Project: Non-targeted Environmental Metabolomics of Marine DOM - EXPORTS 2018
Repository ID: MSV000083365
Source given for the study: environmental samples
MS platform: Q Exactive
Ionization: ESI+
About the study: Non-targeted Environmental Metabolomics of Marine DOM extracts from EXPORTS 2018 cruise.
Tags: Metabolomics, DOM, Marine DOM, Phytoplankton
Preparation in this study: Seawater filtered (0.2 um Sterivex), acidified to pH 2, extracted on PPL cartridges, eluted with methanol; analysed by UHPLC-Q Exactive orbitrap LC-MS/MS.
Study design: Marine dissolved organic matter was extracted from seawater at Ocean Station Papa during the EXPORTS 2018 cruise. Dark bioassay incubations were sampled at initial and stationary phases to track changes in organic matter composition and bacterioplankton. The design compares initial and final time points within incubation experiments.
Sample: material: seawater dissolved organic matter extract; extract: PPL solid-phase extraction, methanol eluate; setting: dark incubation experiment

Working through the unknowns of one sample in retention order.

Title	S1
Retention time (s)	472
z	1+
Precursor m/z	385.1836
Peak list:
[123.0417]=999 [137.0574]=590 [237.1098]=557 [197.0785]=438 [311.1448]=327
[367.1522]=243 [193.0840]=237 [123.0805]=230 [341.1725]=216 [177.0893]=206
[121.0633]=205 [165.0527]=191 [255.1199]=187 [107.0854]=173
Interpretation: Ion formula probably C17H30NaO8+. Estimated probability 0.65.
Peak assignments: 255.1199 C11H20NaO5+ (C6H10O3 lost); 237.1098 C11H18NaO4+ (C6H12O4 lost); 197.0785 C8H14NaO4+ (C9H16O4 lost); 193.0840 C9H14NaO3+ (C8H16O5 lost); 177.0893 C9H14NaO2+; 165.0527 C7H10NaO3+; 137.0574 C6H10NaO2+; 123.0417 C5H8NaO2+; 121.0633 C6H10NaO+; 107.0854 C8H11+

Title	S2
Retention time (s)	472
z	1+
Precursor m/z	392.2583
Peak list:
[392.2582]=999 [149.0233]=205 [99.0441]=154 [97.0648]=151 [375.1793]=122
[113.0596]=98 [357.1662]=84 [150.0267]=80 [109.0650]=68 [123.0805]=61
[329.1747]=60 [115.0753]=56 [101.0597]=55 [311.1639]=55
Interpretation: Fragments with one fitting formula: 115.0753 C6H11O2+, 113.0596 C6H9O2+, 109.0650 C7H9O+, 101.0597 C5H9O2+, 99.0441 C5H7O2+, 97.0648 C6H9O+. Ranked ion formulas (unconfirmed): C18H38N3O4S+ (score 0.12, explains 66%).

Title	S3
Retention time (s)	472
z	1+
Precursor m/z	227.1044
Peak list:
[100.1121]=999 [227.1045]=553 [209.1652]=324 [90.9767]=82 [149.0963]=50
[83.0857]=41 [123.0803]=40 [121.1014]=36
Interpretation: Ion formula C13H16NaO2+; adduct and structure open. Another ion of the same compound would help confirm this. Much of the strong signal is not assigned to this ion.

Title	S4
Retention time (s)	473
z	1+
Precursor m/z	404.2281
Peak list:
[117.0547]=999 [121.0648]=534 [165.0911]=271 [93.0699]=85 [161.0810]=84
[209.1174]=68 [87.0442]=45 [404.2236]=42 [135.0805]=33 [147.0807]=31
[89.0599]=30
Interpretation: [M+NH4]+ of C19H30O8; best candidate, uncertain: COC(=O)COCCOCCOCCOCCOCCOc1ccccc1. Likely class: Phenol ethers. Estimated probability 0.69.
Structure candidates for C19H30O8 [M+NH4]+, most likely first: 69% COC(=O)COCCOCCOCCOCCOCCOc1ccccc1; 31% other
Peak assignments: 404.2236 C19H34NO8+ precursor; 209.1174 C12H17O3+ (C7H17NO5 lost); 165.0911 C10H13O2+; 161.0810 C7H13O4+; 121.0648 C8H9O+; 117.0547 C5H9O3+; 93.0699 C7H9+; 87.0442 C4H7O2+

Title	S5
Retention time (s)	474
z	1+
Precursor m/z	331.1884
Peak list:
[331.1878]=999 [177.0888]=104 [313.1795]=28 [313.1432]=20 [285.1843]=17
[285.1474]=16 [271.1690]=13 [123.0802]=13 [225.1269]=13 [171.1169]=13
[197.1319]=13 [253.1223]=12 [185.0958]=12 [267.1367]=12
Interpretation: Ion formula probably C18H28NaO4+. This scan alone may not settle the call. Estimated probability 0.73.
Peak assignments: 331.1878 C18H28NaO4+ precursor; 285.1474 C16H22NaO3+ (C2H6O lost); 271.1690 C18H23O2+ (H5NaO2 lost); 225.1269 C16H17O+ (C2H11NaO3 lost); 197.1319 C15H17+ (C3H11NaO4 lost); 177.0888 C9H14NaO2+ (C9H14O2 lost); 171.1169 C13H15+ (C5H13NaO4 lost)

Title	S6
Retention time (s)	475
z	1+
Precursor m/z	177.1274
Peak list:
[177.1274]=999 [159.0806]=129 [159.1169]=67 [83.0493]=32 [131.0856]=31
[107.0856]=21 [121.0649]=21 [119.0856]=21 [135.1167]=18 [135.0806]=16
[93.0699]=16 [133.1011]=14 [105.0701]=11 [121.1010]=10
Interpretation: Ion formula C12H17O+; adduct and structure open. Estimated probability 1.00.
Peak assignments: 177.1274 C12H17O+ precursor; 159.1169 C12H15+ (H2O lost); 135.1167 C10H15+ (C2H2O lost); 135.0806 C9H11O+ (C3H6 lost); 133.1011 C10H13+ (C2H4O lost); 131.0856 C10H11+ (C2H6O lost); 121.1010 C9H13+ (C3H4O lost); 121.0649 C8H9O+ (C4H8 lost); 119.0856 C9H11+ (C3H6O lost); 107.0856 C8H11+ (C4H6O lost); 105.0701 C8H9+ (C4H8O lost); 93.0699 C7H9+ (C5H8O lost); 83.0493 C5H7O+ (C7H10 lost)

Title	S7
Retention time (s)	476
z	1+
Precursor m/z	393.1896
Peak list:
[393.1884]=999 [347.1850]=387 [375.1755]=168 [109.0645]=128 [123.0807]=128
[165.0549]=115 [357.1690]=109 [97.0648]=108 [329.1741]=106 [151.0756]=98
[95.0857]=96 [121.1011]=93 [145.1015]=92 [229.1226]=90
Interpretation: Mass differences fit 2 H2O to 357.1690, CH2O2 to 347.1850, CH2O2 + H2O to 329.1741. Fragments with one fitting formula: 151.0756 C9H11O2+, 145.1015 C11H13+, 121.1011 C9H13+, 109.0645 C7H9O+, 97.0648 C6H9O+, 95.0857 C7H11+.

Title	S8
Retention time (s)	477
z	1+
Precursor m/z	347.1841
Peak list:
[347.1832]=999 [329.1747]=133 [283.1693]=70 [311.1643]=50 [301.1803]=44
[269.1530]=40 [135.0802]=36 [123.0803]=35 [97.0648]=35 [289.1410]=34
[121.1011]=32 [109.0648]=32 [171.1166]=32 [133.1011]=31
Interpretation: Mass differences fit H2O to 329.1747. Fragments with one fitting formula: 171.1166 C13H15+, 135.0802 C9H11O+, 133.1011 C10H13+, 121.1011 C9H13+, 109.0648 C7H9O+, 97.0648 C6H9O+. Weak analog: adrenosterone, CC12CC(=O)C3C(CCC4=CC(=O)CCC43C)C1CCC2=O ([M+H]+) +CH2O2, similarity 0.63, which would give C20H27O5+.

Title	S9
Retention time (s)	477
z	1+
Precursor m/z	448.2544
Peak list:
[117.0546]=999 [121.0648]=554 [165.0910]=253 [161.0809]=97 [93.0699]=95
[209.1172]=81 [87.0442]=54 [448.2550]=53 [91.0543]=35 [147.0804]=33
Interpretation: Likely COC(=O)COCCOCCOCCOCCOCCOCCOc1ccccc1 (C21H34O9, [M+NH4]+). Likely class: Phenol ethers. Estimated probability 0.72.
Structure candidates for C21H34O9 [M+NH4]+, most likely first: 72% COC(=O)COCCOCCOCCOCCOCCOCCOc1ccccc1; 28% other
Peak assignments: 448.2550 C21H38NO9+ precursor; 209.1172 C12H17O3+ from *CCOCCOCCOc1ccccc1; 165.0910 C10H13O2+ from *CCOCCOc1ccccc1; 161.0809 C7H13O4+ from *CCOCCOCC(=O)OC; 121.0648 C8H9O+ from *CCOc1ccccc1; 117.0546 C5H9O3+ from *CCOCC(=O)OC; 93.0699 C7H9+; 87.0442 C4H7O2+

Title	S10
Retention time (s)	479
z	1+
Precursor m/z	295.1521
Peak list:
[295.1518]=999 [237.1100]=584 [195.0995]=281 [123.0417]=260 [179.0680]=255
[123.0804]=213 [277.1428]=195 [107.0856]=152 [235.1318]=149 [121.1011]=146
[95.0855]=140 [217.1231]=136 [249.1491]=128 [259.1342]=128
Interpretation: [M+H]+ of C12H18N6O3; best candidate, uncertain: Puromycin aminonucleoside, CN(C)c1ncnc2c1ncn2C1OC(CO)C(N)C1O. This spectrum alone may not be enough to confirm it. Estimated probability 0.52.
Structure candidates for C12H18N6O3 [M+H]+, most likely first: 52% Puromycin aminonucleoside, CN(C)c1ncnc2c1ncn2C1OC(CO)C(N)C1O; 3% CN(C)c1ncnc2c1ncn2C1OC(CO)C(O)C1N; 45% other
Peak assignments: 295.1518 C12H19N6O3+ precursor; 237.1100 C9H13N6O2+ (C3H6O lost); 195.0995 C7H11N6O+ (C5H8O2 lost); 179.0680 C6H7N6O+ (C6H12O2 lost); 107.0856 C8H11+ (C4H8N6O3 lost); 95.0855 C7H11+

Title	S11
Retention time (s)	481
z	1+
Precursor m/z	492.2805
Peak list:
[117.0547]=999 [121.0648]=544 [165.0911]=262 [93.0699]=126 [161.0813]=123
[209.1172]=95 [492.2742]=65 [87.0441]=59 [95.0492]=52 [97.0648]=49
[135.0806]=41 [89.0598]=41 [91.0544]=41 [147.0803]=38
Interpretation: [M+NH4]+ of C23H38O10; best candidate, uncertain: COC(=O)COCCOCCOCCOCCOCCOCCOCCOc1ccccc1. Likely class: Phenol ethers. Estimated probability 0.63.
Structure candidates for C23H38O10 [M+NH4]+, most likely first: 63% COC(=O)COCCOCCOCCOCCOCCOCCOCCOc1ccccc1; 4% O=C(O)CCOCCOCCOCCOCCOCCOCCOCCOc1ccccc1; 33% other
Peak assignments: 209.1172 C12H17O3+; 165.0911 C10H13O2+; 161.0813 C7H13O4+; 135.0806 C9H11O+; 121.0648 C8H9O+; 117.0547 C5H9O3+; 97.0648 C6H9O+; 95.0492 C6H7O+; 93.0699 C7H9+; 91.0544 C7H7+; 89.0598 C4H9O2+; 87.0441 C4H7O2+

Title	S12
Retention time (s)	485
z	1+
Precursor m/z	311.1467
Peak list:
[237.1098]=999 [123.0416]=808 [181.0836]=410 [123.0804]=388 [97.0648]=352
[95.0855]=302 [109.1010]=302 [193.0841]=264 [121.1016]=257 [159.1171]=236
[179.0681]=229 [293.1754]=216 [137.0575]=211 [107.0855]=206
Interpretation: Fragments with one fitting formula: 159.1171 C12H15+, 121.1016 C9H13+, 109.1010 C8H13+, 107.0855 C8H11+, 97.0648 C6H9O+, 95.0855 C7H11+. Ranked ion formulas (unconfirmed): C14H24NaO6+ (score 0.12, explains 92%).

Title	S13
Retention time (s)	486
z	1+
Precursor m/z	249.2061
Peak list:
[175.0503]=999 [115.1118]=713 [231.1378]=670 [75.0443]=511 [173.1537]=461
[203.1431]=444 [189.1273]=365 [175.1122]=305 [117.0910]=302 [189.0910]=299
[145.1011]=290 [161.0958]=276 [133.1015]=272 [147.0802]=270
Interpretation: Ion formula probably C13H29O4+.

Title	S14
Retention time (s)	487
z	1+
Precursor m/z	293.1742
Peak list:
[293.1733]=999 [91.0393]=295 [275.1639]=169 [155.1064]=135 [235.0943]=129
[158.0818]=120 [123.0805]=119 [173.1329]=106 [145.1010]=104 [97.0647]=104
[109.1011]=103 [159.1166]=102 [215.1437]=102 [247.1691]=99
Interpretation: Ion formula C17H25O4+; adduct and structure open. This scan alone may not settle the call. Estimated probability 0.92.
Peak assignments: 293.1733 C17H25O4+ precursor; 275.1639 C17H23O3+ (H2O lost); 247.1691 C16H23O2+ (CH2O2 lost); 215.1437 C15H19O+ (C2H6O3 lost); 173.1329 C13H17+ (C4H8O4 lost); 159.1166 C12H15+ (C5H10O4 lost); 155.1064 C9H15O2+ (C8H10O2 lost); 145.1010 C11H13+ (C6H12O4 lost); 109.1011 C8H13+ (C9H12O4 lost); 97.0647 C6H9O+ (C11H16O3 lost); 91.0393 C3H7O3+

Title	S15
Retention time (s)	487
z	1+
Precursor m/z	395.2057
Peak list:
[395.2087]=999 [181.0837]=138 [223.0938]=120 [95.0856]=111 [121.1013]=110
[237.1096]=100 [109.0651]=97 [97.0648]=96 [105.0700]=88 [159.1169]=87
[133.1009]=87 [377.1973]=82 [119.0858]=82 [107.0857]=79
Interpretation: Likely formula C21H30O7 ([M+H]+, ion C21H31O7+). This scan alone may not settle the call. Estimated probability 0.87.
Peak assignments: 395.2087 C21H31O7+ precursor; 377.1973 C21H29O6+ (H2O lost); 159.1169 C12H15+; 133.1009 C10H13+; 121.1013 C9H13+; 119.0858 C9H11+; 109.0651 C7H9O+; 107.0857 C8H11+; 105.0700 C8H9+; 97.0648 C6H9O+; 95.0856 C7H11+

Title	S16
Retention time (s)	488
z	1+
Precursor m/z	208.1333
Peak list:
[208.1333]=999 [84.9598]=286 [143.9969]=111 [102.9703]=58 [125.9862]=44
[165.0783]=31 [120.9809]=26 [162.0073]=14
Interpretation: Ion formula probably C12H18NO2+.

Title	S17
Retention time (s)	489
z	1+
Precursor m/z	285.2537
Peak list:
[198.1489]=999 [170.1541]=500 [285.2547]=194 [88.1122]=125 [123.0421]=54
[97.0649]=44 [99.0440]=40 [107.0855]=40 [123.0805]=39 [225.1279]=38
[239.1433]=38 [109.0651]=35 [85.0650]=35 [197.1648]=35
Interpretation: [M+H]+ of C16H32N2O2; best candidate, uncertain: N,N'-dipentylhexanediamide, CCCCCNC(=O)CCCCC(=O)NCCCCC. Likely class: Fatty Acyls. Estimated probability 0.55.
Structure candidates for C16H32N2O2 [M+H]+, most likely first: 55% N,N'-dipentylhexanediamide, CCCCCNC(=O)CCCCC(=O)NCCCCC; 6% N,N'-bis(3-methylbutyl)hexanediamide, CC(C)CCNC(=O)CCCCC(=O)NCCC(C)C; 39% other
Peak assignments: 285.2547 C16H33N2O2+ precursor; 198.1489 C11H20NO2+ (C5H13N lost); 170.1541 C10H20NO+ (C6H13NO lost); 107.0855 C8H11+ (C8H22N2O2 lost); 99.0440 C5H7O2+ (C11H26N2 lost); 97.0649 C6H9O+ (C10H24N2O lost); 88.1122 C5H14N+ (C11H19NO2 lost)

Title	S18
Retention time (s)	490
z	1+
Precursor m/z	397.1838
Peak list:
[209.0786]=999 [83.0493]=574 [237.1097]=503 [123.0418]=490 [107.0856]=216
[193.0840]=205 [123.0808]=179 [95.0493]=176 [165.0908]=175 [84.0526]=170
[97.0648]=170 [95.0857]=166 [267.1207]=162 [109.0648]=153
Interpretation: Likely formula C18H30O8 ([M+Na]+, ion C18H30NaO8+). Estimated probability 0.84.
Peak assignments: 267.1207 C12H20NaO5+ (C6H10O3 lost); 237.1097 C11H18NaO4+ (C7H12O4 lost); 209.0786 C9H14NaO4+ (C9H16O4 lost); 193.0840 C9H14NaO3+; 165.0908 C10H13O2+; 123.0418 C5H8NaO2+; 109.0648 C7H9O+; 107.0856 C8H11+; 97.0648 C6H9O+; 95.0857 C7H11+; 95.0493 C6H7O+; 83.0493 C5H7O+

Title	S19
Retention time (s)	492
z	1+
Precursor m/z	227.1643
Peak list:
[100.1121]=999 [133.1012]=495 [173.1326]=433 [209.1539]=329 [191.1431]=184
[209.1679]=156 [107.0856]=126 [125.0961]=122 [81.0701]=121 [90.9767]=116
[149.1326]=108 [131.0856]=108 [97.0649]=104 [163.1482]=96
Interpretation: Likely formula C13H22O3 ([M+H]+, ion C13H23O3+). Estimated probability 0.86.
Peak assignments: 209.1539 C13H21O2+ (H2O lost); 191.1431 C13H19O+ (2 H2O lost); 173.1326 C13H17+ (3 H2O lost); 163.1482 C12H19+ (CH2O2 + H2O lost); 149.1326 C11H17+ (C2H6O3 lost); 133.1012 C10H13+ (C3H10O3 lost); 131.0856 C10H11+ (C3H12O3 lost); 125.0961 C8H13O+ (C5H10O2 lost); 107.0856 C8H11+ (C5H12O3 lost); 97.0649 C6H9O+ (C7H14O2 lost); 81.0701 C6H9+ (C7H14O3 lost)

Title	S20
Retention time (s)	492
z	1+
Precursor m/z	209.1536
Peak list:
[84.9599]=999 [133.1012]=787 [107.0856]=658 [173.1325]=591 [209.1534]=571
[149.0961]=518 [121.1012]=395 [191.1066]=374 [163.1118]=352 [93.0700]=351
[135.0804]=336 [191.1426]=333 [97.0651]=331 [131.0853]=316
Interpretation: Ion formula C13H21O2+; adduct and structure open. Estimated probability 1.00.
Peak assignments: 209.1534 C13H21O2+ precursor; 191.1426 C13H19O+ (H2O lost); 173.1325 C13H17+ (2 H2O lost); 163.1118 C11H15O+ (C2H6O lost); 149.0961 C10H13O+ (C3H8O lost); 135.0804 C9H11O+ (C4H10O lost); 133.1012 C10H13+ (C3H8O2 lost); 131.0853 C10H11+ (C3H10O2 lost); 121.1012 C9H13+ (C4H8O2 lost); 107.0856 C8H11+ (C5H10O2 lost); 97.0651 C6H9O+ (C7H12O lost); 93.0700 C7H9+ (C6H12O2 lost)

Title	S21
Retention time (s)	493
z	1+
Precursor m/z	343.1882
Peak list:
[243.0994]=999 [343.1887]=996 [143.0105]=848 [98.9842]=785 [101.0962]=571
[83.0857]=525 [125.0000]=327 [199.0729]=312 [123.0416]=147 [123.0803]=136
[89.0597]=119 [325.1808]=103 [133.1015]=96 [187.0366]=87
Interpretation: [M+H]+ of C14H31O7P; best candidate, uncertain: bis(2-butoxyethyl) 2-hydroxyethyl phosphate, CCCCOCCOP(=O)(OCCO)OCCOCCCC. Likely class: Organic phosphoric acids and derivatives. Estimated probability 0.60.
Structure candidates for C14H31O7P [M+H]+, most likely first: 60% bis(2-butoxyethyl) 2-hydroxyethyl phosphate, CCCCOCCOP(=O)(OCCO)OCCOCCCC; 5% CCCCOCCOCCOP(=O)(O)OCCOCCCC (in silico); 35% other
Peak assignments: 343.1887 C14H32O7P+ precursor; 243.0994 C8H20O6P+ (C6H12O lost); 199.0729 C6H16O5P+ (C8H16O2 lost); 187.0366 C4H12O6P+ (C10H20O lost); 143.0105 C2H8O5P+; 133.1015 C10H13+; 125.0000 C2H6O4P+; 101.0962 C6H13O+; 98.9842 H4O4P+; 89.0597 C4H9O2+; 83.0857 C6H11+

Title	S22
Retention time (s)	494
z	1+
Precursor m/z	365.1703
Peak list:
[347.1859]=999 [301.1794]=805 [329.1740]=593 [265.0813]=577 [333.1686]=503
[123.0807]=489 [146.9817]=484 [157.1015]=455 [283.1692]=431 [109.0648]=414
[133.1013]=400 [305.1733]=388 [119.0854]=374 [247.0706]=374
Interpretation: Likely formula C14H31O7P ([M+Na]+, ion C14H31NaO7P+). This scan alone may not settle the call. Estimated probability 0.78.
Structure candidates for C14H31O7P [M+Na]+, most likely first: 15% bis(2-butoxyethyl) 2-hydroxyethyl phosphate, CCCCOCCOP(=O)(OCCO)OCCOCCCC; 85% other
Peak assignments: 265.0813 C8H19NaO6P+ (C6H12O lost); 247.0706 C8H17NaO5P+ (C6H14O2 lost); 157.1015 C12H13+; 146.9817 C2H5NaO4P+; 133.1013 C10H13+; 119.0854 C9H11+; 109.0648 C7H9O+

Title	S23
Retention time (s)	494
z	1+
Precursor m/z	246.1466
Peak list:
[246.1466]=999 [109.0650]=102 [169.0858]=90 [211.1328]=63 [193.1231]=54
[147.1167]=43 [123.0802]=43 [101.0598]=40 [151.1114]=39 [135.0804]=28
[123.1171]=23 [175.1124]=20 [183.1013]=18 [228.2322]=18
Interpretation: Ion formula probably C13H21NNaO2+. Estimated probability 0.75.
Peak assignments: 246.1466 C13H21NNaO2+ precursor; 193.1231 C12H17O2+ (CH4NNa lost); 175.1124 C12H15O+ (CH6NNaO lost); 151.1114 C10H15O+ (C3H6NNaO lost); 147.1167 C11H15+ (C2H6NNaO2 lost); 135.0804 C9H11O+ (C4H10NNaO lost); 123.1171 C9H15+ (C4H6NNaO2 lost); 109.0650 C7H9O+ (C6H12NNaO lost); 101.0598 C5H9O2+ (C8H12NNa lost)

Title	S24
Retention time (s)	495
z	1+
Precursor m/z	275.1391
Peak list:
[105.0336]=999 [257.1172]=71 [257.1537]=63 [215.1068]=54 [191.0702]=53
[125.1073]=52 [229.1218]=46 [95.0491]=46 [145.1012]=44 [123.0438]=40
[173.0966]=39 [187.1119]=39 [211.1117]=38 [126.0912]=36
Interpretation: Likely formula C15H18N2O3 ([M+H]+, ion C15H19N2O3+). Another ion of the same compound would help confirm this. Estimated probability 0.88.
Peak assignments: 215.1068 C14H15O2+ (CH4N2O lost); 191.0702 C11H11O3+ (C4H8N2 lost); 145.1012 C11H13+ (C4H6N2O3 lost); 125.1073 C7H13N2+ (C8H6O3 lost); 123.0438 C7H7O2+ (C8H12N2O lost); 105.0336 C7H5O+ (C8H14N2O2 lost); 95.0491 C6H7O+ (C9H12N2O2 lost)

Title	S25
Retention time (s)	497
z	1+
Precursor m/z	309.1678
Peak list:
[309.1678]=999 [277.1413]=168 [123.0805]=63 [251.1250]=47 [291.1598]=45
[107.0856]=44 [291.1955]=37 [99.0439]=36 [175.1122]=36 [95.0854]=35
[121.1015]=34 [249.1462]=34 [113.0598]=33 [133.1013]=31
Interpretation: Ion formula probably C15H26NaO5+. This spectrum alone may not be enough to confirm it. Estimated probability 0.61.
Peak assignments: 309.1678 C15H26NaO5+ precursor; 277.1413 C14H22NaO4+ (CH4O lost); 251.1250 C12H20NaO4+ (C3H6O lost); 249.1462 C13H22NaO3+ (C2H4O2 lost); 175.1122 C12H15O+ (C3H11NaO4 lost); 133.1013 C10H13+ (C5H13NaO5 lost); 121.1015 C9H13+ (C6H13NaO5 lost); 113.0598 C6H9O2+ (C9H17NaO3 lost); 107.0856 C8H11+; 99.0439 C5H7O2+; 95.0854 C7H11+

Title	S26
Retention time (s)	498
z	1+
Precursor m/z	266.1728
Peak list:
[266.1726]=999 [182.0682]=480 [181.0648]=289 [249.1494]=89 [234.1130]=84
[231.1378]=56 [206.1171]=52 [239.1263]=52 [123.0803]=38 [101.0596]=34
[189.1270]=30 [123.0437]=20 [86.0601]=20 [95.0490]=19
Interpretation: Ion formula C13H25NNaO3+; adduct and structure open. Another ion of the same compound would help confirm this.

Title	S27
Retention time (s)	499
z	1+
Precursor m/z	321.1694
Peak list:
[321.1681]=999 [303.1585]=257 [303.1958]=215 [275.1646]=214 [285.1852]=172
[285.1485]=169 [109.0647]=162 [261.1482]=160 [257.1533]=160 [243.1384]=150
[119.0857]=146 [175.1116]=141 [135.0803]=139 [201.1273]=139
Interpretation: Likely formula C18H24O5 ([M+H]+, ion C18H25O5+). Estimated probability 0.88.
Peak assignments: 321.1681 C18H25O5+ precursor; 303.1585 C18H23O4+ (H2O lost); 285.1485 C18H21O3+ (2 H2O lost); 275.1646 C17H23O3+ (CH2O2 lost); 261.1482 C16H21O3+ (C2H4O2 lost); 257.1533 C17H21O2+ (CH2O2 + H2O lost); 243.1384 C16H19O2+ (C2H6O3 lost); 201.1273 C14H17O+ (C4H8O4 lost); 175.1116 C12H15O+ (C6H10O4 lost); 135.0803 C9H11O+ (C9H14O4 lost); 119.0857 C9H11+; 109.0647 C7H9O+

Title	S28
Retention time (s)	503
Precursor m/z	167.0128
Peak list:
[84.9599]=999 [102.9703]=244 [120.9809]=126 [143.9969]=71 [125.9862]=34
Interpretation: Likely inorganic or metal-containing ion. Estimated probability 0.80.

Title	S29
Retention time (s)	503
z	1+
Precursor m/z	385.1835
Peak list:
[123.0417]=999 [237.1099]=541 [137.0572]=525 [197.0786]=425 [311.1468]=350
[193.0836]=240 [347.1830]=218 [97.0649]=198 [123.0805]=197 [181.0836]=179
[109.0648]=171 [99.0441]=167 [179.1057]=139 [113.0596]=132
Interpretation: Ion formula probably C17H30NaO8+. Estimated probability 0.62.
Peak assignments: 311.1468 C14H24NaO6+ (C3H6O2 lost); 237.1099 C11H18NaO4+ (C6H12O4 lost); 197.0786 C8H14NaO4+ (C9H16O4 lost); 193.0836 C9H14NaO3+ (C8H16O5 lost); 181.0836 C8H14NaO3+; 137.0572 C6H10NaO2+; 123.0417 C5H8NaO2+; 113.0596 C6H9O2+; 109.0648 C7H9O+; 99.0441 C5H7O2+; 97.0649 C6H9O+
